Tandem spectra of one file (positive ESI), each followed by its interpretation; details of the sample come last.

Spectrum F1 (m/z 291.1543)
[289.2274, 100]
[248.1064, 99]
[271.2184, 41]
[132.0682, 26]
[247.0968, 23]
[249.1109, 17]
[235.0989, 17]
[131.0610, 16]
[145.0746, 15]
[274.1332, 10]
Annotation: Reads as metal adduct ion. A better scan would help confirm this. RT 4.3 min.

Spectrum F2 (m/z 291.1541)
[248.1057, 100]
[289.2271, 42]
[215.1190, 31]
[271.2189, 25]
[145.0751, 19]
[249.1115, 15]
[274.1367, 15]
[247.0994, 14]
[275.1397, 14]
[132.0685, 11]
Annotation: Reads as metal adduct ion. A better scan would help confirm this. RT 4.3 min.

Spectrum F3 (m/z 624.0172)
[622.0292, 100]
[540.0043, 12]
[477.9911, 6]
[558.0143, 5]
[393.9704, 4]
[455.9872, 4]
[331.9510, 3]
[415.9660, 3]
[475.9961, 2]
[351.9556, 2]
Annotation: Reads as inorganic or metal-containing ion. A better scan would help confirm this. RT 4.4 min.

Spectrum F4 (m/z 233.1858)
[217.1599, 100] C15H21O+ loss of CH4
[218.1615, 16]
[161.0968, 14] C11H13O+ loss of C5H12
[201.1284, 12]
[187.1119, 12]
[203.1434, 11] C14H19O+ loss of C2H6
[202.1315, 9]
[105.0700, 7] C8H9+
[133.1017, 7] C10H13+
[177.1282, 7] C12H17O+ loss of C4H8
Annotation: C16H25O+; most likely C16H24O as [M+H]+. No structure assigned. RT 4.5 min.

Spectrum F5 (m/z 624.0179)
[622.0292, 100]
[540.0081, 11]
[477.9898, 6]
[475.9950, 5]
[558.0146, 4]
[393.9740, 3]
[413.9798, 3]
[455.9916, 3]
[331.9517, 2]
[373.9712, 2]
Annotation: Reads as inorganic or metal-containing ion. A better scan would help confirm this. RT 4.5 min.

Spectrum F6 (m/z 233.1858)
[217.1595, 100] C15H21O+ loss of CH4
[161.0966, 15] C11H13O+ loss of C5H12
[218.1644, 12]
[133.1008, 9] C10H13+
[189.1293, 9] C13H17O+ loss of C3H8
[201.1266, 8]
[175.1056, 8]
[135.1176, 6] C10H15+ loss of C6H10O
[147.1172, 6] C11H15+ loss of C5H10O
[203.1427, 6] C14H19O+ loss of C2H6
Annotation: C16H25O+; most likely C16H24O as [M+H]+. No structure assigned. RT 4.5 min.

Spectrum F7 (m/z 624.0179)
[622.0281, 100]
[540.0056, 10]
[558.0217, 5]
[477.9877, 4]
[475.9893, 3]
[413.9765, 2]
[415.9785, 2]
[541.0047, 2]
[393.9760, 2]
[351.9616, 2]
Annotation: Reads as inorganic or metal-containing ion. A better scan would help confirm this. RT 4.6 min.

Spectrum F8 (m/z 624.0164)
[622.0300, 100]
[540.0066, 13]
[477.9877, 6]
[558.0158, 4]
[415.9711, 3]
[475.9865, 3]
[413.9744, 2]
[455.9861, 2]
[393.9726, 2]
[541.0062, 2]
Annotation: Reads as inorganic or metal-containing ion. A better scan would help confirm this. RT 4.6 min.

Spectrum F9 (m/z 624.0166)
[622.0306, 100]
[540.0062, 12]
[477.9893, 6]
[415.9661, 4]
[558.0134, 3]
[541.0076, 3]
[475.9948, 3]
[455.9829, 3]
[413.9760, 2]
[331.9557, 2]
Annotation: Reads as inorganic or metal-containing ion. A better scan would help confirm this. RT 4.6 min.

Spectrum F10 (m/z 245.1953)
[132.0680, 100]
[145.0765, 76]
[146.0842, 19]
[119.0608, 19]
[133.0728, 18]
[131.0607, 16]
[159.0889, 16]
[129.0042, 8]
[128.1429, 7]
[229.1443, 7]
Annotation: Small ions: 128.1429 C8H18N+. RT 5.1 min.

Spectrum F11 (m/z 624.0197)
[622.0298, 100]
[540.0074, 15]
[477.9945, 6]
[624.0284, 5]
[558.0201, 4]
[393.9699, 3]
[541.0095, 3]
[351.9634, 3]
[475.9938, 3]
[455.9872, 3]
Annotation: Reads as inorganic or metal-containing ion. A better scan would help confirm this. RT 5.1 min.

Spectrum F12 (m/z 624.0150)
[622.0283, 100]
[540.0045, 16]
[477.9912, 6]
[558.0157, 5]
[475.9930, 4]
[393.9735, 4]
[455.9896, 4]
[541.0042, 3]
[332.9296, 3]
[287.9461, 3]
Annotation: Reads as inorganic or metal-containing ion. A better scan would help confirm this. RT 5.2 min.

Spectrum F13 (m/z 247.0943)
[247.0977, 100] precursor
[119.0608, 35] C7H7N2+
[129.0448, 20] C8H5N2+
[245.2036, 11]
[130.0509, 10]
[146.0854, 5]
[201.0954, 5]
[145.0816, 5]
[147.0520, 5]
[190.9040, 4]
Annotation: C15H11N4+; most likely C15H10N4 as [M+H]+. No structure assigned. A better scan would help confirm this. RT 5.2 min.

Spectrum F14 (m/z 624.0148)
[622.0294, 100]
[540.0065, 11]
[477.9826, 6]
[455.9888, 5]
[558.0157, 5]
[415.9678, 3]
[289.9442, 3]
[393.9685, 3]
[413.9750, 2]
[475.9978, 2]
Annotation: Reads as inorganic or metal-containing ion. A better scan would help confirm this. RT 5.2 min.

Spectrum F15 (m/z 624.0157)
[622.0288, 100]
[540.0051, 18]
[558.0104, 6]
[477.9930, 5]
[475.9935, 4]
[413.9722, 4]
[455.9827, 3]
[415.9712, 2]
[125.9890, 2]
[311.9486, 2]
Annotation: Reads as inorganic or metal-containing ion. A better scan would help confirm this. RT 5.3 min.

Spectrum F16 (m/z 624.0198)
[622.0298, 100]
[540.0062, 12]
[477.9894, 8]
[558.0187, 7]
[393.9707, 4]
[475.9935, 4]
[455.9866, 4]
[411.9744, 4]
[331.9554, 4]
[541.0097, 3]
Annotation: Reads as inorganic or metal-containing ion. A better scan would help confirm this. RT 5.3 min.

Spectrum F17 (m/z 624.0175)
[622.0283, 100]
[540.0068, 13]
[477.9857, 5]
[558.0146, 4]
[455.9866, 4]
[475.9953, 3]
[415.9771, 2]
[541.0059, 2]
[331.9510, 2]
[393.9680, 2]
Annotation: Reads as inorganic or metal-containing ion. A better scan would help confirm this. RT 5.3 min.

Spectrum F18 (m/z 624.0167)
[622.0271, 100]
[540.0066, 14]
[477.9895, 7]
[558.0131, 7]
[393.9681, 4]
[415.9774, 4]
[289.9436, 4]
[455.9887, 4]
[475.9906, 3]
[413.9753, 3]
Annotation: Reads as inorganic or metal-containing ion. A better scan would help confirm this. RT 5.4 min.

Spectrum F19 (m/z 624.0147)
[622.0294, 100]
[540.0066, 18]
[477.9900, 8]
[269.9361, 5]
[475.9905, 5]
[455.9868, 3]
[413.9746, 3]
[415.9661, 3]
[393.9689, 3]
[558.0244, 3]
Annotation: Reads as inorganic or metal-containing ion. A better scan would help confirm this. RT 5.6 min.

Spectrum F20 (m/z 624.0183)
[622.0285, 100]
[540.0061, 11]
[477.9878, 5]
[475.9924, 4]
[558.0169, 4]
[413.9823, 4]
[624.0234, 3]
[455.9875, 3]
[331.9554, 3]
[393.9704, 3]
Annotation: Reads as inorganic or metal-containing ion. A better scan would help confirm this. RT 5.7 min.

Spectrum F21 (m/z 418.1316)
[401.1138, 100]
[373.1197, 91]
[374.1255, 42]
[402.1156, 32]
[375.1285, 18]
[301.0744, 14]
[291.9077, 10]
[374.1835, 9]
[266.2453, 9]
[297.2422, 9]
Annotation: Tentative formulas, best first: C21H21N3NaO5+ 0.15. RT 5.7 min.

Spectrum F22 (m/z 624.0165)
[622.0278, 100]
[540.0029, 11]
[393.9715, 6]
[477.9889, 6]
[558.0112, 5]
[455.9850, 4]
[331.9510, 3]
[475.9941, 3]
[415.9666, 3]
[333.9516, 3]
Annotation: Reads as inorganic or metal-containing ion. RT 5.8 min.

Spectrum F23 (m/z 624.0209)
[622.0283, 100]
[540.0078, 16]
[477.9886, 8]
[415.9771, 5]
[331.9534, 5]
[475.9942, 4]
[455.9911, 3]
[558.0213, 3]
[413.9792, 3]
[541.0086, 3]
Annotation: Reads as inorganic or metal-containing ion. A better scan would help confirm this. RT 5.8 min.

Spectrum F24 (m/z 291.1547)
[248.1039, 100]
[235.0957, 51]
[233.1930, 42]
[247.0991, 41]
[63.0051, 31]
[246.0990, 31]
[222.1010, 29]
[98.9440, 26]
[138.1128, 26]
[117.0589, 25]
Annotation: Mass differences fit C2H7N to 246.0990, C4H8 to 235.0957. RT 5.9 min.

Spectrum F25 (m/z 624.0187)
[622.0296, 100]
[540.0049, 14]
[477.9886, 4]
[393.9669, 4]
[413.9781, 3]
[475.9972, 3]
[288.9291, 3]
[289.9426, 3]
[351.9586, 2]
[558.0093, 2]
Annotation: Reads as inorganic or metal-containing ion. A better scan would help confirm this. RT 6.0 min.

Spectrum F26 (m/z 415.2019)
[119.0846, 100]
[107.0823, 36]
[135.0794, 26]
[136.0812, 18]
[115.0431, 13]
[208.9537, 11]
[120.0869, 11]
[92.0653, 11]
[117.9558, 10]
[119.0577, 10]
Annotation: Composition C22H32NaO6+; not identified further. A better scan would help confirm this. RT 6.4 min.

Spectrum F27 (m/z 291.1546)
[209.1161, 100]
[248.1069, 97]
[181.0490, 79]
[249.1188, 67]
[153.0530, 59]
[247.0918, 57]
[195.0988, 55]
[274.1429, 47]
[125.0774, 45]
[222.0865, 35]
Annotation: Unassigned. RT 6.8 min.

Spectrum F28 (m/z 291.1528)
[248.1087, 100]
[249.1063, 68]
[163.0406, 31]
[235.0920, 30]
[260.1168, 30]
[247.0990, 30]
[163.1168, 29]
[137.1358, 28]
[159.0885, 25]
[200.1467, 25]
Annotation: Mass differences fit C3H6 to 249.1063, C4H8 to 235.0920. RT 6.9 min.

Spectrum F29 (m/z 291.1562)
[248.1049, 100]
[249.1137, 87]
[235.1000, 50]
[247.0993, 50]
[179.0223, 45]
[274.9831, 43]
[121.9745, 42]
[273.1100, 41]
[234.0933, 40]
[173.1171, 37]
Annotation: Unknown. RT 7.0 min.

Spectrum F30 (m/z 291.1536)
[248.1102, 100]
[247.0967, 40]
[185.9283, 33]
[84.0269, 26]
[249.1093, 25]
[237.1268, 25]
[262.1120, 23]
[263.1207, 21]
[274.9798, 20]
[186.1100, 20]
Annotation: Mass differences fit C3H6 to 249.1093. RT 7.0 min.

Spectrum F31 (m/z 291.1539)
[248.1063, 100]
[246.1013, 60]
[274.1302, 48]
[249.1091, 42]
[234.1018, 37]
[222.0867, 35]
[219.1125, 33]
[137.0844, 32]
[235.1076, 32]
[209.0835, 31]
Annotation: Mass differences fit NH3 to 274.1302. RT 7.9 min.

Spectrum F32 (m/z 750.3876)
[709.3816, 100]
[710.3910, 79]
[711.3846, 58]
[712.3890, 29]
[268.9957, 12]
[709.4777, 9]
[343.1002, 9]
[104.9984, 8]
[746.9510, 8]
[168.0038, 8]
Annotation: Tentative formulas, best first: C35H60NO16+ 0.24. RT 9.6 min.

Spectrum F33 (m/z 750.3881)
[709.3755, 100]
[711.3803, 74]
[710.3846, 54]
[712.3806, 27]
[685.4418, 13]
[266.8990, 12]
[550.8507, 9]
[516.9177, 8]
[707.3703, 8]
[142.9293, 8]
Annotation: Tentative formulas, best first: C34H66KNO12P+ 0.17. RT 9.6 min.

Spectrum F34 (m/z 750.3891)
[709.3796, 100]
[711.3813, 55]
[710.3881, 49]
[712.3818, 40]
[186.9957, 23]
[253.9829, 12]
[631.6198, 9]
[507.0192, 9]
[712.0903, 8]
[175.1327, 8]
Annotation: Tentative formulas, best first: C35H60NO16+ 0.17. RT 9.6 min.

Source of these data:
Mass spectrometer: impact
Study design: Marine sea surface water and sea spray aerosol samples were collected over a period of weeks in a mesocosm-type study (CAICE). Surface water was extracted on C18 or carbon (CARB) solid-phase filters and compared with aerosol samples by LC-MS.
Extract: C18 solid-phase filter
Material: sea surface water
Method: injection 20 uL
Project: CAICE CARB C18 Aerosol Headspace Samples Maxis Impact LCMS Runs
Tags: CAICE
